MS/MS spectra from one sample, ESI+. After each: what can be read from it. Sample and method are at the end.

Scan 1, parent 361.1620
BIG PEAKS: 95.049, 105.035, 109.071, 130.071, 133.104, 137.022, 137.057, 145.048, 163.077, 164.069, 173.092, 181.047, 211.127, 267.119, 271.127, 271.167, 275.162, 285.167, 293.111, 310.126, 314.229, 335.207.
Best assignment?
Neutral losses: C3H2O3 to 275.162. RT 178 s.

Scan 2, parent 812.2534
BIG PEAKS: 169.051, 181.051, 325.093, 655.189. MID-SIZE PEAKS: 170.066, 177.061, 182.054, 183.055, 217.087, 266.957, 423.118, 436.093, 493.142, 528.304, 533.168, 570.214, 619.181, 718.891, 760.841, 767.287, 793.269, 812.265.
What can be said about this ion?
Tentative composition C36H46NO20+. A better scan would help confirm this. (p = 0.70). RT 181 s.
Assigned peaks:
- 812.265 = C36H46NO20+ (precursor)
- 655.189 = C29H35O17+
- 325.093 = C15H17O8+
- 217.087 = C13H13O3+
- 170.066 = C4H12NO6+

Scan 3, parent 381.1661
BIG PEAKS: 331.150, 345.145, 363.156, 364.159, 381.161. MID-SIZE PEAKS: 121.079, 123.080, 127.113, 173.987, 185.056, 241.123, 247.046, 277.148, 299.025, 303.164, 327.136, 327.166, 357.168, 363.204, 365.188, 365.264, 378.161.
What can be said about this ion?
Neutral losses: H2O to 363.156, 2 H2O to 345.145, 3 H2O to 327.136. RT 183 s.

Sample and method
Species: Homo sapiens
Mass spectrometer: maXis
Run details: method: C18 positive ESI, maXis Q-TOF; material: skin swab, Arm; time: week 5.5; clinical group: healthy; treatment: common beauty products applied
Title: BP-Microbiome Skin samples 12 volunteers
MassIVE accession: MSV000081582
